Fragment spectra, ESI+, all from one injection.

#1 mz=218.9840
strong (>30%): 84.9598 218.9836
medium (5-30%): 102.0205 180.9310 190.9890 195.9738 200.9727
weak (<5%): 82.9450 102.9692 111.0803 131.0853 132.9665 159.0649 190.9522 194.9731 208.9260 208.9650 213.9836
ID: Likely inorganic or metal-containing ion. Estimated probability 0.80. RT = 34 s

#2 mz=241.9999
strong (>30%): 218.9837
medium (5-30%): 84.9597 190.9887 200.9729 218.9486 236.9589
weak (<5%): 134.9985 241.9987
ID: Likely inorganic or metal-containing ion. Estimated probability 0.80. RT = 34 s

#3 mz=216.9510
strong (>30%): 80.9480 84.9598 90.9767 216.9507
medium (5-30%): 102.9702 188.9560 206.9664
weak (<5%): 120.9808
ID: Likely inorganic or metal-containing ion. Estimated probability 0.80. RT = 34 s

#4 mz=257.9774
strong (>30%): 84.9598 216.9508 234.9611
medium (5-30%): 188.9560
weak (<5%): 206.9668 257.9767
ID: Likely inorganic or metal-containing ion. Estimated probability 0.80. RT = 34 s

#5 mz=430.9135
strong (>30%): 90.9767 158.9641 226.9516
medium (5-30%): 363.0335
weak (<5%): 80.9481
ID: Likely salt cluster ion: C6H6O12Na7+. Estimated probability 0.84. RT = 36 s

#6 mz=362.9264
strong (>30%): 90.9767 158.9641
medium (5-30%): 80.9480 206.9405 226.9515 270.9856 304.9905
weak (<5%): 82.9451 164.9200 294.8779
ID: Likely salt cluster ion: C5H5O10Na6+. Estimated probability 0.94. RT = 36 s

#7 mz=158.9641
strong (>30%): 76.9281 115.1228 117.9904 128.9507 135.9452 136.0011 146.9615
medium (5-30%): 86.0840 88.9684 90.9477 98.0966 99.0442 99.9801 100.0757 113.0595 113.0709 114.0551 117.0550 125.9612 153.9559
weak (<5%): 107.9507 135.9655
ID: No confident formula. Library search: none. RT = 37 s

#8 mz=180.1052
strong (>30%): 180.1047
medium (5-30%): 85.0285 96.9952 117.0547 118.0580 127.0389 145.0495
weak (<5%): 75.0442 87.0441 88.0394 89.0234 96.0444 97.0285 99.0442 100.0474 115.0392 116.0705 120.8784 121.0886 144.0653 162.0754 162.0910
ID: Small ions: 75.0442 C3H7O2+. No confident formula. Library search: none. RT = 38 s

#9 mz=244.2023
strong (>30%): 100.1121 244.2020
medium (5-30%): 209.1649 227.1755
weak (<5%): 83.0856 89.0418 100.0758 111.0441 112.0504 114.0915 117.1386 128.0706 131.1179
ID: [M+H]+ of C12H25N3O2; best candidate, uncertain: N'-(6-aminohexyl)hexanediamide, NCCCCCCNC(=O)CCCCC(N)=O. Estimated probability 0.52. RT = 40 s.
Assigned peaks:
  m/z 244.2020 precursor
  m/z 227.1755 C12H23N2O2+ loss of NH3
  m/z 209.1649 C12H21N2O+ loss of H2O + NH3
  m/z 128.0706 C6H10NO2+ loss of C6H16N2
  m/z 117.1386 C6H17N2+ loss of C6H9NO2
  m/z 114.0915 C6H12NO+ loss of C6H14N2O
  m/z 100.1121 C6H14N+ loss of C6H12N2O2
Candidates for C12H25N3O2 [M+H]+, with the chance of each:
  52% N'-(6-aminohexyl)hexanediamide, NCCCCCCNC(=O)CCCCC(N)=O
  48% none of these

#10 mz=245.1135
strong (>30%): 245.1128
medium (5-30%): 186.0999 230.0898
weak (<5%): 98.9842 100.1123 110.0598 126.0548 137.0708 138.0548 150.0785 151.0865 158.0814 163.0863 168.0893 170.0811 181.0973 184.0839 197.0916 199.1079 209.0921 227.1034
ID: Likely Palythine, COC1=C(NCC(=O)O)CC(O)(CO)CC1=N (C10H16N2O5, [M+H]+). Class: Carboxylic acids and derivatives. Estimated probability 0.79. RT = 42 s.
Assigned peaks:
  m/z 245.1128 precursor
  m/z 230.0898 C9H14N2O5+•
  m/z 227.1034 C10H15N2O4+ loss of H2O
  m/z 209.0921 C10H13N2O3+ loss of 2 H2O
  m/z 199.1079 C9H15N2O3+ loss of CH2O2
  m/z 197.0916 C9H13N2O3+ loss of CH4O2
  m/z 181.0973 C9H13N2O2+ loss of CH2O2 + H2O
  m/z 151.0865 C8H11N2O+ loss of C2H6O4
  m/z 137.0708 C7H9N2O+ loss of C3H8O4
  m/z 126.0548 C6H8NO2+ loss of C4H9NO3
  m/z 100.1123 C6H14N+ loss of C4H3NO5
Candidates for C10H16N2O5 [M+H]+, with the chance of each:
  79% Palythine, COC1=C(NCC(=O)O)CC(O)(CO)CC1=N
  21% none of these

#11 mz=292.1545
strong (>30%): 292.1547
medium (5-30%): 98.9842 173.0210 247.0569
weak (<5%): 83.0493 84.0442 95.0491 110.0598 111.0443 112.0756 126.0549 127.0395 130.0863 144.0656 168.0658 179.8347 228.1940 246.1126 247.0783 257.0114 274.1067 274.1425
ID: Best ion formula, uncertain: C16H22NO4+. RT = 43 s

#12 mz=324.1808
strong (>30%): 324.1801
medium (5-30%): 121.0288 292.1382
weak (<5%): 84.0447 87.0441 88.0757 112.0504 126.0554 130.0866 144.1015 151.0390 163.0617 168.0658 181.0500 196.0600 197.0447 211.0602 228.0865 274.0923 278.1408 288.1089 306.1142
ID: Likely formula C17H25NO5 ([M+H]+, ion C17H26NO5+). Estimated probability 0.77. RT = 43 s.
Assigned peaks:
  m/z 324.1801 precursor
  m/z 228.0865 C10H14NO5+ loss of C7H12
  m/z 211.0602 C10H11O5+ loss of C7H15N
  m/z 197.0447 C9H9O5+ loss of C8H17N
  m/z 196.0600 C9H10NO4+ loss of C8H16O
  m/z 181.0500 C9H9O4+ loss of C8H17NO
  m/z 168.0658 C8H10NO3+ loss of C9H16O2
  m/z 151.0390 C8H7O3+ loss of C9H19NO2
  m/z 144.1015 C7H14NO2+ loss of C10H12O3
  m/z 130.0866 C6H12NO2+ loss of C11H14O3
  m/z 126.0554 C6H8NO2+ loss of C11H18O3
  m/z 121.0288 C7H5O2+
  m/z 88.0757 C4H10NO+
  m/z 87.0441 C4H7O2+
  m/z 84.0447 C4H6NO+

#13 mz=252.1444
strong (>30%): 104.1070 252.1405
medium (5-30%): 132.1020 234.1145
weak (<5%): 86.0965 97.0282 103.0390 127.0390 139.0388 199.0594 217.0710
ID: Small ions: 132.1020 C6H14NO2+, 104.1070 C5H14NO+. Commonly read as 104.1070 (choline), though other structures fit. Candidate ion formulas, none certain: C10H22NO6+ 0.89. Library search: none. RT = 43 s

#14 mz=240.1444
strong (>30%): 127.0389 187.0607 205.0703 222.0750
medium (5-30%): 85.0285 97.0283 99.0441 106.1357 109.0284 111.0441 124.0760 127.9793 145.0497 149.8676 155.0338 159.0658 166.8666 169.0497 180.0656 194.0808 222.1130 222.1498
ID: Best ion formula, uncertain: C9H22NO6+. The call may need more than this one scan. RT = 44 s

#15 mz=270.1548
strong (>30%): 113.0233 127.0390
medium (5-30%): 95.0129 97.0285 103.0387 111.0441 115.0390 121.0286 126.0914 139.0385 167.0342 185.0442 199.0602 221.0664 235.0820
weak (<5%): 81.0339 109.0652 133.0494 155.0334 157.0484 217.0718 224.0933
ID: Best ion formula, uncertain: C10H24NO7+. Another ion of the same compound would help confirm this. Estimated probability 0.75. RT = 45 s.
Assigned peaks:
  m/z 139.0385 C7H7O3+ loss of C3H17NO4
  m/z 127.0390 C6H7O3+ loss of C4H17NO4
  m/z 126.0914 C7H12NO+ loss of C3H12O6
  m/z 121.0286 C7H5O2+ loss of C3H19NO5
  m/z 115.0390 C5H7O3+ loss of C5H17NO4
  m/z 113.0233 C5H5O3+ loss of C5H19NO4
  m/z 111.0441 C6H7O2+ loss of C4H17NO5
  m/z 103.0387 C4H7O3+ loss of C6H17NO4
  m/z 97.0285 C5H5O2+ loss of C5H19NO5
  m/z 95.0129 C5H3O2+ loss of C5H21NO5

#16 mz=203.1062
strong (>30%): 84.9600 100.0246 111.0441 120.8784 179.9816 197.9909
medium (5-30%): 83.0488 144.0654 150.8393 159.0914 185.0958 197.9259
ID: Precursor loses H2O to 185.0958. Small ions: 159.0914 C10H11N2+, 111.0441 C6H7O2+, 83.0488 C5H7O+. Commonly read as 159.0914 (tryptophan immonium), though other structures fit. No confident formula. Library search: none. RT = 46 s

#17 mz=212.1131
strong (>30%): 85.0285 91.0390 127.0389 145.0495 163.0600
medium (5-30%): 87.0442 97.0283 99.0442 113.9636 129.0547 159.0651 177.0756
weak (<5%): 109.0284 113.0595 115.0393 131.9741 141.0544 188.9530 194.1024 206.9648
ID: [M+NH4]+ of C7H14O6; a weak lead is Methyl beta-galactoside, COC1OC(CO)C(O)C(O)C1O or something close to it. Class: Organooxygen compounds. Estimated probability 0.50. RT = 48 s.
Assigned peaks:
  m/z 177.0756 C7H13O5+ loss of H2O + NH3
  m/z 163.0600 C6H11O5+ loss of CH7NO
  m/z 159.0651 C7H11O4+ loss of 2 H2O + NH3
  m/z 145.0495 C6H9O4+ loss of CH9NO2
  m/z 129.0547 C6H9O3+ loss of CH9NO3
  m/z 127.0389 C6H7O3+ loss of CH11NO3
  m/z 99.0442 C5H7O2+ loss of C2H11NO4
  m/z 97.0283 C5H5O2+ loss of C2H13NO4
  m/z 91.0390 C3H7O3+ loss of C4H11NO3
  m/z 87.0442 C4H7O2+ loss of C3H11NO4
  m/z 85.0285 C4H5O2+ loss of C3H13NO4
Candidates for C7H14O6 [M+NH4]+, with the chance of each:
  50% Methyl beta-galactoside, COC1OC(CO)C(O)C(O)C1O
  11% 1-(5-hydroxy-4-methoxy-1,3-dioxan-2-yl)ethane-1,2-diol, COC1OC(C(O)CO)OCC1O
  39% none of these

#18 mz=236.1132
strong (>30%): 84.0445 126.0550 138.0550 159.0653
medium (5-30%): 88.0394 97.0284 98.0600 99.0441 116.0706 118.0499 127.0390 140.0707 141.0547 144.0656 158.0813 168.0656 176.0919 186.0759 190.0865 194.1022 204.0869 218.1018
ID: Likely formula C9H17NO6 ([M+H]+, ion C9H18NO6+). Estimated probability 0.89. RT = 55 s.
Assigned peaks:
  m/z 218.1018 C9H16NO5+ loss of H2O
  m/z 204.0869 C8H14NO5+ loss of CH4O
  m/z 194.1022 C7H16NO5+ loss of C2H2O
  m/z 186.0759 C8H12NO4+ loss of CH6O2
  m/z 176.0919 C7H14NO4+ loss of C2H4O2
  m/z 168.0656 C8H10NO3+ loss of CH8O3
  m/z 159.0653 C7H11O4+ loss of C2H7NO2
  m/z 158.0813 C7H12NO3+ loss of C2H6O3
  m/z 144.0656 C6H10NO3+ loss of C3H8O3
  m/z 141.0547 C7H9O3+ loss of C2H9NO3
  m/z 140.0707 C7H10NO2+ loss of C2H8O4
  m/z 138.0550 C7H8NO2+ loss of C2H10O4
  m/z 127.0390 C6H7O3+ loss of C3H11NO3
  m/z 126.0550 C6H8NO2+ loss of C3H10O4
  m/z 118.0499 C4H8NO3+ loss of C5H10O3
  m/z 116.0706 C5H10NO2+ loss of C4H8O4
  m/z 99.0441 C5H7O2+ loss of C4H11NO4
  m/z 98.0600 C5H8NO+ loss of C4H10O5
  m/z 97.0284 C5H5O2+ loss of C4H13NO4
  m/z 88.0394 C3H6NO2+ loss of C6H12O4
  m/z 84.0445 C4H6NO+ loss of C5H12O5

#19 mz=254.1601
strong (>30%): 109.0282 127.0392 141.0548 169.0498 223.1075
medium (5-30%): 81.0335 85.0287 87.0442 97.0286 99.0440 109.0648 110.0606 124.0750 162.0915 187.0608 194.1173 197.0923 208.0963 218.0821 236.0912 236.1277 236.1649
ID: Best ion formula, uncertain: C10H24NO6+. The call may need more than this one scan. Estimated probability 0.70. RT = 56 s.
Assigned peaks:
  m/z 141.0548 C7H9O3+ loss of C3H15NO3
  m/z 127.0392 C6H7O3+ loss of C4H17NO3
  m/z 109.0648 C7H9O+ loss of C3H15NO5
  m/z 109.0282 C6H5O2+ loss of C4H19NO4
  m/z 99.0440 C5H7O2+ loss of C5H17NO4
  m/z 97.0286 C5H5O2+ loss of C5H19NO4
  m/z 87.0442 C4H7O2+ loss of C6H17NO4
  m/z 85.0287 C4H5O2+ loss of C6H19NO4
  m/z 81.0335 C5H5O+ loss of C5H19NO5
Candidates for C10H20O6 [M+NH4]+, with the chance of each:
  16% O=CCOCCOCCOCCOCCO
  6% OCCOCCOCCOCC1OCCO1 (in silico)
  78% none of these

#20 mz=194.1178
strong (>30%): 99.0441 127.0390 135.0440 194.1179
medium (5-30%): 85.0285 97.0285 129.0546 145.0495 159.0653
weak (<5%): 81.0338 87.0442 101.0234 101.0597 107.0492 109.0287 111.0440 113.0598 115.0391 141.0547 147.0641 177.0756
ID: Precursor loses C3H9N to 135.0440. Small ions: 113.0598 C6H9O2+, 107.0492 C7H7O+, 99.0441 C5H7O2+, 97.0285 C5H5O2+, 87.0442 C4H7O2+, 85.0285 C4H5O2+. No confident formula. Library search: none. RT = 56 s

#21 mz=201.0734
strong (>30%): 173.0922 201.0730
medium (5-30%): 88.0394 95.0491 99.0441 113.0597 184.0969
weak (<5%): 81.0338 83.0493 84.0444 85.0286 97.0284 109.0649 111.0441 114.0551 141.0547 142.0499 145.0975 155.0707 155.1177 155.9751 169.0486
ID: Best ion formula, uncertain: C7H14NaO5+. Another ion of the same compound would help confirm this. RT = 57 s

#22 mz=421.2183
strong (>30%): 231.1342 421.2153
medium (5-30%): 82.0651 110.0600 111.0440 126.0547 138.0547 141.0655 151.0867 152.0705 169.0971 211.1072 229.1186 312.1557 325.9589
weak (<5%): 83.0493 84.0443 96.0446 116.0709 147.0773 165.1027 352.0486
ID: Candidate ion formulas, none certain: C18H33N2O9+ 0.53. If C18H33N2O9+: fragment formulas: 231.1342 C10H19N2O4+, 229.1186 C10H17N2O4+, 211.1072 C10H15N2O3+, 169.0971 C8H13N2O2+, 165.1027 C9H13N2O+, 152.0705 C8H10NO2+, 151.0867 C8H11N2O+, 147.0773 C5H11N2O3+, 141.0655 C6H9N2O2+, 138.0547 C7H8NO2+, 126.0547 C6H8NO2+, 116.0709 C5H10NO2+, 111.0440 C6H7O2+, 110.0600 C6H8NO+, 96.0446 C5H6NO+, 84.0443 C4H6NO+, 83.0493 C5H7O+, 82.0651 C5H8N+. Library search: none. RT = 59 s

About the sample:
Source given for the study: environmental samples
Instrument: Q Exactive
Material: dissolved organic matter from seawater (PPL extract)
Extract: solid phase extraction (PPL), methanol
Method: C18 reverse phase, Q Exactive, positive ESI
Study: Lab ETNP 2017 and 2018
